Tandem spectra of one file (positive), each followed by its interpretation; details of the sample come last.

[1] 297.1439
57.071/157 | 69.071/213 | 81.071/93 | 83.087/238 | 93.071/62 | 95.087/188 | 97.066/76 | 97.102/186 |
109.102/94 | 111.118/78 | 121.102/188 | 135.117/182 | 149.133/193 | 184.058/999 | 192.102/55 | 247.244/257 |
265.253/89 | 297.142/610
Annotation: Ion C12H22N2NaO5+, likely [M+Na]+ of C12H22N2O5; structure open. Likely class: Carboxylic acids and derivatives. (p = 0.86). RT = 738 s.
Annotated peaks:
57.071 C4H9+
69.071 C5H9+
81.071 C6H9+
83.087 C6H11+
93.071 C7H9+
95.087 C7H11+
97.066 C6H9O+
97.102 C7H13+
109.102 C8H13+
111.118 C8H15+
121.102 C9H13+
135.117 C10H15+
149.133 C11H17+
184.058 C6H11NNaO4+
192.102 C11H14NO2+
297.142 precursor

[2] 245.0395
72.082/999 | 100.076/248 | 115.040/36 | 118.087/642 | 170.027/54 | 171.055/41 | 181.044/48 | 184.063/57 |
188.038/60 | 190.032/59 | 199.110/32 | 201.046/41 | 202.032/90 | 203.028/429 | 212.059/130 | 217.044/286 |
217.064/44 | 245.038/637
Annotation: Mass differences fit CO to 217.044, C2H2O to 203.028. RT = 726 s

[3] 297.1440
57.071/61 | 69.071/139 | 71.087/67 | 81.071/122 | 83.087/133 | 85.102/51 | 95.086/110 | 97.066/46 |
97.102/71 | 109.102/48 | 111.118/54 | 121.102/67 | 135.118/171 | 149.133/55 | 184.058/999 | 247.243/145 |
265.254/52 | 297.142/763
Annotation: Ion C12H22N2NaO5+, likely [M+Na]+ of C12H22N2O5; structure open. (p = 0.86). RT = 746 s.
Annotated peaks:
57.071 C4H9+
69.071 C5H9+
71.087 C5H11+
81.071 C6H9+
83.087 C6H11+
85.102 C6H13+
95.086 C7H11+
97.066 C6H9O+
97.102 C7H13+
109.102 C8H13+
111.118 C8H15+
121.102 C9H13+
135.118 C10H15+
149.133 C11H17+
184.058 C6H11NNaO4+
297.142 precursor

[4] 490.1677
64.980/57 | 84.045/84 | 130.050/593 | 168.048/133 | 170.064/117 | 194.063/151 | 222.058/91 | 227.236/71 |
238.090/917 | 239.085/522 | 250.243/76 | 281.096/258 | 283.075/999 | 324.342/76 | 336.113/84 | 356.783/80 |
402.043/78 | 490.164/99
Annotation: Ranked ion formulas (unconfirmed): C23H28N3O7S+ (79% of fragment height). Fragments with one fitting formula: 130.050 C5H8NO3+, 84.045 C4H6NO+. RT = 745 s

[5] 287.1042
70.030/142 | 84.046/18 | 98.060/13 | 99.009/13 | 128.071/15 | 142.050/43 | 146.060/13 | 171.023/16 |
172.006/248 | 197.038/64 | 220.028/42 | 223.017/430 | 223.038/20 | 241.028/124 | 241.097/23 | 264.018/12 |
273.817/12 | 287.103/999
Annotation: Fragments with one fitting formula: 142.050 C6H8NO3+, 70.030 C3H4NO+. RT = 747 s

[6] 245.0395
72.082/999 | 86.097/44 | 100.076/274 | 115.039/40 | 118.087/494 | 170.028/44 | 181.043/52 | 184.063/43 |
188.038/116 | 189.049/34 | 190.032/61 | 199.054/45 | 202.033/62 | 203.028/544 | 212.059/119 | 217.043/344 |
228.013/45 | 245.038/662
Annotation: Mass differences fit CO to 217.043, C2H2O to 203.028. RT = 729 s

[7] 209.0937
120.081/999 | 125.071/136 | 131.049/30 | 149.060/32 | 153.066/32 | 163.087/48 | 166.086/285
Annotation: [M+H]+ of C10H12N2O3; best candidate, uncertain: N-carbamoylphenylalanine, NC(=O)NC(Cc1ccccc1)C(=O)O. Likely class: Carboxylic acids and derivatives. (p = 0.69). RT = 748 s.
Annotated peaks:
120.081 C8H10N+
125.071 C6H9N2O+
163.087 C9H11N2O+
166.086 C9H12NO2+
Candidates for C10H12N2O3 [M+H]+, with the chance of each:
N-carbamoylphenylalanine, NC(=O)NC(Cc1ccccc1)C(=O)O, p=69%
not listed, p=31%

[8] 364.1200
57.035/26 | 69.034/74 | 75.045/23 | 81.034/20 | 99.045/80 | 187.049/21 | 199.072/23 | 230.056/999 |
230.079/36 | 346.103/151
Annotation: Ranked ion formulas (unconfirmed): C13H22N3O7S+ (84% of fragment height). Fragments with one fitting formula: 99.045 C5H7O2+, 69.034 C4H5O+. RT = 730 s

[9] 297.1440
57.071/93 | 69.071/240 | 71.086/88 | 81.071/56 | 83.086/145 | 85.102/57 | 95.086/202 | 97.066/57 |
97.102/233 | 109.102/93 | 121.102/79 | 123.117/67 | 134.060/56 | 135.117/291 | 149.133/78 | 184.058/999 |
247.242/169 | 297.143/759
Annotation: Ion C12H22N2NaO5+, likely [M+Na]+ of C12H22N2O5; structure open. (p = 0.86). RT = 739 s.
Annotated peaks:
57.071 C4H9+
69.071 C5H9+
71.086 C5H11+
81.071 C6H9+
83.086 C6H11+
85.102 C6H13+
95.086 C7H11+
97.066 C6H9O+
97.102 C7H13+
109.102 C8H13+
121.102 C9H13+
123.117 C9H15+
134.060 C8H8NO+
135.117 C10H15+
149.133 C11H17+
184.058 C6H11NNaO4+
297.143 precursor

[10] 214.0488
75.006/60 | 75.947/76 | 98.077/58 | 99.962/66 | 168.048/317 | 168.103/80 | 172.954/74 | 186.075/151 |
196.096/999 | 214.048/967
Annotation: Ion formula C10H9NNaO3+; adduct and structure open. This ion alone may not settle the call. RT = 745 s

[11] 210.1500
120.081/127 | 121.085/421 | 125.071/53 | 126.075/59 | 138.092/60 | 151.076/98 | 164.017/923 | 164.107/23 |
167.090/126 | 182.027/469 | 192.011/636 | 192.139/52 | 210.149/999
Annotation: Tentative composition C12H20NO2+. This spectrum alone may not be enough to confirm it. Much of the strong signal is not assigned to this ion. RT = 748 s

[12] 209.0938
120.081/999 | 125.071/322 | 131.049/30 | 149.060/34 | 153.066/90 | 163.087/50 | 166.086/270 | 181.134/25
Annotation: [M+H]+ of C10H12N2O3; best candidate, uncertain: N-carbamoylphenylalanine, NC(=O)NC(Cc1ccccc1)C(=O)O. Likely class: Carboxylic acids and derivatives. (p = 0.69). RT = 749 s.
Annotated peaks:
120.081 C8H10N+
125.071 C6H9N2O+
153.066 C7H9N2O2+
163.087 C9H11N2O+
166.086 C9H12NO2+
Candidates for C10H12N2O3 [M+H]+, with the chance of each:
N-carbamoylphenylalanine, NC(=O)NC(Cc1ccccc1)C(=O)O, p=69%
not listed, p=31%

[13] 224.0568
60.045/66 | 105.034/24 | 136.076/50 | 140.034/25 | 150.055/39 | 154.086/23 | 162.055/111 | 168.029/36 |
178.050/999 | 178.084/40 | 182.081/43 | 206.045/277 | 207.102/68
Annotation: Tentative composition C10H10NO5+. This scan alone may not settle the call. (p = 0.86). RT = 724 s.
Annotated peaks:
60.045 C2H6NO+
136.076 C8H10NO+
162.055 C9H8NO2+
178.050 C9H8NO3+
206.045 C10H8NO4+

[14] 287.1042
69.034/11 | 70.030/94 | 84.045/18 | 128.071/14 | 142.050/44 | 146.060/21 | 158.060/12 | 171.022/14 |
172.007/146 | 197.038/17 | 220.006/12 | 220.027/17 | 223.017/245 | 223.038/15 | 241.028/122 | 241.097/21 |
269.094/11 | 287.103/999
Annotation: Fragments with one fitting formula: 142.050 C6H8NO3+, 84.045 C4H6NO+, 70.030 C3H4NO+. RT = 743 s

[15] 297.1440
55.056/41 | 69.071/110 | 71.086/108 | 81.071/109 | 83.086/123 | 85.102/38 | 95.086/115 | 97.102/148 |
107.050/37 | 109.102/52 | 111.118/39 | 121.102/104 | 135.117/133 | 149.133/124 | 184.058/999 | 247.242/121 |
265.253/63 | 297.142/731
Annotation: Ion C12H22N2NaO5+, likely [M+Na]+ of C12H22N2O5; structure open. Likely class: Carboxylic acids and derivatives. (p = 0.86). RT = 748 s.
Annotated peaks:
69.071 C5H9+
71.086 C5H11+
81.071 C6H9+
83.086 C6H11+
95.086 C7H11+
97.102 C7H13+
109.102 C8H13+
121.102 C9H13+
135.117 C10H15+
149.133 C11H17+
184.058 C6H11NNaO4+
297.142 precursor

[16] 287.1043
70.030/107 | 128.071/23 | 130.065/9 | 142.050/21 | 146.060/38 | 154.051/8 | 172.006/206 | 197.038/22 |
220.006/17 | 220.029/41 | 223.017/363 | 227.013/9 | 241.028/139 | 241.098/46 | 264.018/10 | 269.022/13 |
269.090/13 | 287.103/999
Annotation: Mass differences fit CH2O2 to 241.098. Fragments with one fitting formula: 142.050 C6H8NO3+, 128.071 C6H10NO2+, 70.030 C3H4NO+. RT = 745 s

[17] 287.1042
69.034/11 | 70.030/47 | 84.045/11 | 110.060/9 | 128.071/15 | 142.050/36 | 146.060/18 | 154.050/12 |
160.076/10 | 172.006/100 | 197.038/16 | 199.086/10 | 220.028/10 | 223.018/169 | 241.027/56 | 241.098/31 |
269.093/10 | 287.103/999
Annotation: Tentative composition C15H15N2O4+. May be an in-source fragment. RT = 740 s

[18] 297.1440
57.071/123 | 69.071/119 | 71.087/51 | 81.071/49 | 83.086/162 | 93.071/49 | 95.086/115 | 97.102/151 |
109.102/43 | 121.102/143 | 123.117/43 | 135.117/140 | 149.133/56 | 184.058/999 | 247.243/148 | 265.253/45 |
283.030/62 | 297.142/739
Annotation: Ion C12H22N2NaO5+, likely [M+Na]+ of C12H22N2O5; structure open. (p = 0.87). RT = 744 s.
Annotated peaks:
57.071 C4H9+
69.071 C5H9+
71.087 C5H11+
81.071 C6H9+
83.086 C6H11+
93.071 C7H9+
95.086 C7H11+
97.102 C7H13+
109.102 C8H13+
121.102 C9H13+
123.117 C9H15+
135.117 C10H15+
149.133 C11H17+
184.058 C6H11NNaO4+
297.142 precursor

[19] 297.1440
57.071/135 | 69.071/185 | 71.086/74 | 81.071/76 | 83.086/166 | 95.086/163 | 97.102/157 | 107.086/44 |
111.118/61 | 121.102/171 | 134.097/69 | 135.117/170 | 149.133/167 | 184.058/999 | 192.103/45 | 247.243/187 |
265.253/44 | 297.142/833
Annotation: Ion C12H22N2NaO5+, likely [M+Na]+ of C12H22N2O5; structure open. Likely class: Carboxylic acids and derivatives. (p = 0.86). RT = 742 s.
Annotated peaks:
57.071 C4H9+
69.071 C5H9+
71.086 C5H11+
81.071 C6H9+
83.086 C6H11+
95.086 C7H11+
97.102 C7H13+
107.086 C8H11+
111.118 C8H15+
121.102 C9H13+
134.097 C9H12N+
135.117 C10H15+
149.133 C11H17+
184.058 C6H11NNaO4+
192.103 C11H14NO2+
297.142 precursor

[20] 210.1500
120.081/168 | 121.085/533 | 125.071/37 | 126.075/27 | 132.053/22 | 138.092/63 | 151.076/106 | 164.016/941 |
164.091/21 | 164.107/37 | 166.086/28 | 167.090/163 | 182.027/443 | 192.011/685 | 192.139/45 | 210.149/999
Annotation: Tentative composition C12H20NO2+. This spectrum alone may not be enough to confirm it. Much of the strong signal is not assigned to this ion. RT = 747 s

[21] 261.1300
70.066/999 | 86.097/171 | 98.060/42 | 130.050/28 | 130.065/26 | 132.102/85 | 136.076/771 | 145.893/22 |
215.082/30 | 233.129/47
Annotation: Unknown. RT = 724 s

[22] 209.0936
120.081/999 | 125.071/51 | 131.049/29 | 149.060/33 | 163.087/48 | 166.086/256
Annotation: Tentatively N-carbamoylphenylalanine, NC(=O)NC(Cc1ccccc1)C(=O)O or a related isomer (C10H12N2O3, [M+H]+). Likely class: Carboxylic acids and derivatives. (p = 0.51). RT = 746 s.
Annotated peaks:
120.081 C8H10N+
125.071 C6H9N2O+
163.087 C9H11N2O+
166.086 C9H12NO2+
Candidates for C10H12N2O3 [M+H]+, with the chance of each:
N-carbamoylphenylalanine, NC(=O)NC(Cc1ccccc1)C(=O)O, p=44%
not listed, p=56%

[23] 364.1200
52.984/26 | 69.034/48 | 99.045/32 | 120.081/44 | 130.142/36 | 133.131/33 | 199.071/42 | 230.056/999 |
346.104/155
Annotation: Ranked ion formulas (unconfirmed): C13H22N3O7S+ (66% of fragment height). RT = 724 s

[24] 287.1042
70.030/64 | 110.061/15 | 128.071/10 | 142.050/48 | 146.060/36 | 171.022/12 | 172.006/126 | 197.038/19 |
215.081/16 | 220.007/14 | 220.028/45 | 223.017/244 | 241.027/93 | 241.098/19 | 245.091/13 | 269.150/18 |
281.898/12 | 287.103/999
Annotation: Fragments with one fitting formula: 142.050 C6H8NO3+, 110.061 C6H8NO+, 70.030 C3H4NO+. RT = 742 s

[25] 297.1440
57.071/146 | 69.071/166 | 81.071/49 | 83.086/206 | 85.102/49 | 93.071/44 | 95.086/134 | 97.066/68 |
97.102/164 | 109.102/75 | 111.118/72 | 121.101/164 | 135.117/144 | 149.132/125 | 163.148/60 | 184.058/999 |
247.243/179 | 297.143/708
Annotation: Ion C12H22N2NaO5+, likely [M+Na]+ of C12H22N2O5; structure open. Likely class: Carboxylic acids and derivatives. (p = 0.87). RT = 741 s.
Annotated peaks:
57.071 C4H9+
69.071 C5H9+
81.071 C6H9+
83.086 C6H11+
85.102 C6H13+
93.071 C7H9+
95.086 C7H11+
97.066 C6H9O+
97.102 C7H13+
109.102 C8H13+
111.118 C8H15+
121.101 C9H13+
135.117 C10H15+
149.132 C11H17+
163.148 C12H19+
184.058 C6H11NNaO4+
297.143 precursor

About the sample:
Species: Streptomyces coelicolor
Acquired on: Diones UltiMate 3000
Preparation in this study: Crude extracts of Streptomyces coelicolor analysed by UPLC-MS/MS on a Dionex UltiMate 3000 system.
Study: Streptomyces data August 2019
Tags: Streptomyces
